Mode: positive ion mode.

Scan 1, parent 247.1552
89.0234 100 C3H5O3+
117.0197 24
145.0840 21
99.0084 14 C4H3O3+
90.0276 8
128.9860 7
191.0952 6
165.0431 6
175.1516 5
84.9583 4
215.0607 4
145.0176 4
Result: Likely formula C12H22O5 ([M+H]+, ion C12H23O5+). This scan alone may not settle the call. Eluted at 249 s.
Ranked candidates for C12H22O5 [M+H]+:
- butyl 2-(2-butoxy-2-oxoethoxy)acetate, CCCCOC(=O)COCC(=O)OCCCC 0.31
- dibutyl (s)-malate, CCCCOC(=O)CC(O)C(=O)OCCCC 0.16
- none of these 0.53

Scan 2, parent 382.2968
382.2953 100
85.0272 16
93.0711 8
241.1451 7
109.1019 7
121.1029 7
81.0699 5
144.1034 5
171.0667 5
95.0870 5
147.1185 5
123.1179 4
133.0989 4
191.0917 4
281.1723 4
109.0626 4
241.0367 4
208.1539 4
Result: Ion formula probably C22H40NO4+. Eluted at 251 s.

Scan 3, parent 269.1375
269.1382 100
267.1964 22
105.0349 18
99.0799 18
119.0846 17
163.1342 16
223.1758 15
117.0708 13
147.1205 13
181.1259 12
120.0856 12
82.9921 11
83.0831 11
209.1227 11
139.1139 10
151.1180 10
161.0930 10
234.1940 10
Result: Ion formula probably C12H22NaO5+. This ion alone may not settle the call. Eluted at 246 s.

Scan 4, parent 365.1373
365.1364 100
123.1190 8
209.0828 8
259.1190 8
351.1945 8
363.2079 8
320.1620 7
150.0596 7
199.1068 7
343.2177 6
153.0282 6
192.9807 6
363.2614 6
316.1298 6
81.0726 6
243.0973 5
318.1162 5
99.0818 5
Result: Ion formula probably C20H22NaO5+. This scan alone may not settle the call. Eluted at 255 s.

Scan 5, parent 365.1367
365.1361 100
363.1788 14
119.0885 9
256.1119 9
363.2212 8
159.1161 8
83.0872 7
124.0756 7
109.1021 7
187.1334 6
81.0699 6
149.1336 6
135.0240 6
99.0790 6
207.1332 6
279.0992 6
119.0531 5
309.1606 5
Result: Ion formula probably C20H22NaO5+. This scan alone may not settle the call. Eluted at 257 s.

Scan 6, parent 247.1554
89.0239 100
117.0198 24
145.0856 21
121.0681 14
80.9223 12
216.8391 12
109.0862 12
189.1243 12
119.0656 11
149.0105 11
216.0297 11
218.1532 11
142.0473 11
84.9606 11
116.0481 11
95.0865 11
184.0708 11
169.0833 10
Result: Ion formula probably C12H23O5+. Much of the strong signal is not assigned to this ion. Eluted at 250 s.

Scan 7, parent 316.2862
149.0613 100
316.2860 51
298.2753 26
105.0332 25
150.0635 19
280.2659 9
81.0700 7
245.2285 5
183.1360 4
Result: The ion is C18H38NO3+. This scan alone may not settle the call. Much of the strong signal is not assigned to this ion. Eluted at 254 s.

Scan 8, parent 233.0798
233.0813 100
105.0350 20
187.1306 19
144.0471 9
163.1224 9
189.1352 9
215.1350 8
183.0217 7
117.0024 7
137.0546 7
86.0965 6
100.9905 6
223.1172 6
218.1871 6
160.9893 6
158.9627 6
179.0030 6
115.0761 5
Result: Fragments with one fitting formula: 115.0761 C6H11O2+, 86.0965 C5H12N+. Possible markers: 86.0965 (leucine or isoleucine immonium). Eluted at 253 s.

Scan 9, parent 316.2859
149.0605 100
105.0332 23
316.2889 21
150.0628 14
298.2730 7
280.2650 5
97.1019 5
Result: Ion formula probably C18H38NO3+. Eluted at 255 s.

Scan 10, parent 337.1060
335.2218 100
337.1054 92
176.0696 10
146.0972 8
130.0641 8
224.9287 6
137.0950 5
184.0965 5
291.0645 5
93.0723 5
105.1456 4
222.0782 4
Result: The ion is C18H18NaO5+. This ion alone may not settle the call. Eluted at 249 s.

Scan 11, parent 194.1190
194.1170 100 precursor
151.0628 43 C8H9NO2+•
166.0875 33 C9H12NO2+
134.0613 32 C8H8NO+
82.9883 29
179.0965 16
161.0823 11
119.0860 9 C9H11+
146.9991 7
153.0866 7
177.0911 7 C11H13O2+
82.0361 7
148.9918 6
156.0641 6
79.0519 6
172.0141 6
150.0561 5 C8H8NO2+
187.0673 5
Result: [M+H]+ of C11H15NO2; best candidate, uncertain: Ethyl 4-(dimethylamino)benzoate, CCOC(=O)c1ccc(N(C)C)cc1. This scan alone may not settle the call. Eluted at 255 s.
Ranked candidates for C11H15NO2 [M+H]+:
- Ethyl 4-(dimethylamino)benzoate, CCOC(=O)c1ccc(N(C)C)cc1 0.57
- m-Cumenyl methylcarbamate, CNC(=O)Oc1cccc(C(C)C)c1 0.10
- none of these 0.33

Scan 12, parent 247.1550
89.0241 100 C3H5O3+
145.0852 27
81.0705 12 C6H9+
159.0987 9
229.0789 8
119.0242 8
191.0842 8
224.1167 7
193.1935 7
224.0397 6
146.1015 6
99.0808 6 C6H11O+
225.1237 6
153.0659 6
133.0619 6
163.1012 5
107.0344 5 C3H7O4+
147.0683 5
Result: Likely formula C12H22O5 ([M+H]+, ion C12H23O5+). Eluted at 244 s.
Ranked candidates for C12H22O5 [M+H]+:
- butyl 2-(2-butoxy-2-oxoethoxy)acetate, CCCCOC(=O)COCC(=O)OCCCC 0.15
- dibutyl (s)-malate, CCCCOC(=O)CC(O)C(=O)OCCCC 0.06
- none of these 0.79

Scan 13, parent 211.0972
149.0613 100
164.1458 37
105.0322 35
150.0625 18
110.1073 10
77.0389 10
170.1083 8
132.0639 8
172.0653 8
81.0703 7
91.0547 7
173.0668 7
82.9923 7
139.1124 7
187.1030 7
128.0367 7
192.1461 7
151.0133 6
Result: Likely formula C11H14O4 ([M+H]+, ion C11H15O4+). Much of the strong signal is not assigned to this ion. Eluted at 254 s.

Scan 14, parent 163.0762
105.0340 100 C7H5O+
163.0756 95 precursor
106.0369 16
121.0248 11
123.0454 11 C7H7O2+
83.0852 9
156.0831 9
105.0717 8
124.0879 8
157.0503 7
83.0488 6 C5H7O+
127.0770 5
161.0124 4
Result: Ion formula probably C10H11O2+. Possibly formed in the source. Eluted at 247 s.

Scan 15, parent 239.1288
163.0768 100 C10H11O2+
105.0338 59 C7H5O+
164.0809 18
95.0838 14
77.0372 12
106.0377 11
153.0909 9 C9H13O2+
176.1517 7
222.0708 7
200.0326 6
104.9984 6
164.0035 6
124.0095 6
165.0890 6
151.1186 6
158.9552 6
186.2034 6
215.0943 5
Result: Likely formula C13H18O4 ([M+H]+, ion C13H19O4+). Likely class: Benzene and substituted derivatives. Eluted at 247 s.
Ranked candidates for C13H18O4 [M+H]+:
- 1-(2-hydroxypropoxy)propan-2-yl benzoate, CC(O)COCC(C)OC(=O)c1ccccc1 0.07
- [(2R,5S)-1,5-dihydroxyhexan-2-yl] benzoate, CC(O)CCC(CO)OC(=O)c1ccccc1 0.04
- [(4S,5S)-4,5-dihydroxyhexan-2-yl] benzoate, CC(CC(O)C(C)O)OC(=O)c1ccccc1 0.04
- 1-(1-hydroxypropan-2-yloxy)propan-2-yl benzoate, CC(CO)OCC(C)OC(=O)c1ccccc1 0.03
- none of these 0.82

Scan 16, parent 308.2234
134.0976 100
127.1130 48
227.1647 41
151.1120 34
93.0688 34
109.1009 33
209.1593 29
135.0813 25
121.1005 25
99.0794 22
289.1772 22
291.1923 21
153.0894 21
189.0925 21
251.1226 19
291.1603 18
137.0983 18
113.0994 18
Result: Likely formula C18H29NO3 ([M+H]+, ion C18H30NO3+). Eluted at 255 s.

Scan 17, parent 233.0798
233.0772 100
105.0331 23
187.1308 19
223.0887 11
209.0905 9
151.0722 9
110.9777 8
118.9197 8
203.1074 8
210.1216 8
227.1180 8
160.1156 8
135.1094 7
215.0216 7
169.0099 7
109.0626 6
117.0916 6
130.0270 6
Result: Not annotated. Eluted at 253 s.

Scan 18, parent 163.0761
163.0761 100 precursor
105.0335 98 C7H5O+
135.0495 11
95.0876 7
147.0983 7
106.0404 5
138.1315 5
110.0208 5
138.0690 5
146.9888 5
137.0162 5
139.1313 5
113.9657 4
Result: Ion formula probably C10H11O2+. Possibly formed in the source. Eluted at 244 s.

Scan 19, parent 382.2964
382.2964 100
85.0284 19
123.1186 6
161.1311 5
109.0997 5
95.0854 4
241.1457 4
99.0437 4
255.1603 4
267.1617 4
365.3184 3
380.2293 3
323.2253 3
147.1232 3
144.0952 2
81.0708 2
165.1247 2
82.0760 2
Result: The ion is C22H40NO4+. Eluted at 249 s.

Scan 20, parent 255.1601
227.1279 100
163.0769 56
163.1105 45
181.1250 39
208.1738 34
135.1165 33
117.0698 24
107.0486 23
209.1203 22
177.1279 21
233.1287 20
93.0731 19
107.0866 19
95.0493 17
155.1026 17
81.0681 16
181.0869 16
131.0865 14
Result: Ion formula probably C14H23O4+. Much of the strong signal is not assigned to this ion. Eluted at 254 s.

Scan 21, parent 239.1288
163.0763 100 C10H11O2+
105.0336 71 C7H5O+
83.0882 13
77.0387 10 C6H5+
107.0844 10
227.0965 8
153.0266 8
210.1064 7
164.0801 7
179.0365 6
123.0450 6 C7H7O2+
147.1042 6
96.0858 6
87.0807 6 C5H11O+
120.0896 6
109.0620 6
134.9159 6
140.0672 6
Result: Likely formula C13H18O4 ([M+H]+, ion C13H19O4+). Likely class: Benzene and substituted derivatives. Eluted at 254 s.
Ranked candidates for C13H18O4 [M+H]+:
- 1-(2-hydroxypropoxy)propan-2-yl benzoate, CC(O)COCC(C)OC(=O)c1ccccc1 0.10
- none of these 0.90

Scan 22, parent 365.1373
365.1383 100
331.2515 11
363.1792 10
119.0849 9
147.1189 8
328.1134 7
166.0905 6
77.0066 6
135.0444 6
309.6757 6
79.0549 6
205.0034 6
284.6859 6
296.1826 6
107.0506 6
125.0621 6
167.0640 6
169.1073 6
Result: Ion formula probably C20H22NaO5+. This scan alone may not settle the call. Eluted at 256 s.

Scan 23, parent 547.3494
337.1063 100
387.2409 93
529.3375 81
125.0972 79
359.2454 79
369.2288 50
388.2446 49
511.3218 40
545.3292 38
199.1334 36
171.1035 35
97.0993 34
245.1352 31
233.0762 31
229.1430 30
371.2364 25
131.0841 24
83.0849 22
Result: The ion is C28H51O10+. This scan alone may not settle the call. Eluted at 256 s.

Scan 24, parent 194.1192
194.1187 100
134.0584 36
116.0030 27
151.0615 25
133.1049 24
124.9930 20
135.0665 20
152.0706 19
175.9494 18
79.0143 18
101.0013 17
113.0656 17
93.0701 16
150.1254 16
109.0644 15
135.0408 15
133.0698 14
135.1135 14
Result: Fragments with one fitting formula: 93.0701 C7H9+. Eluted at 256 s.

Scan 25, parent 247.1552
89.0232 100 C3H5O3+
117.0202 22
145.0861 16 C7H13O3+
99.0082 15 C4H3O3+
135.0290 10 C4H7O5+
107.0365 9
173.0809 6 C8H13O4+
147.0854 5
89.0026 5
156.0777 5
85.0296 4 C4H5O2+
117.0383 4
Result: Likely dibutyl (s)-malate, CCCCOC(=O)CC(O)C(=O)OCCCC (C12H22O5, [M+H]+). Eluted at 248 s.
Ranked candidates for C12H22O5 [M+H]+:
- dibutyl (s)-malate, CCCCOC(=O)CC(O)C(=O)OCCCC 0.71
- none of these 0.29

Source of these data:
Organism: Homo sapiens
Mass spectrometer: maXis
Material: stool
Treatment: antibiotic use within <1 week
Extract: 90% EtOH
Clinical group: vaginal birth
Title: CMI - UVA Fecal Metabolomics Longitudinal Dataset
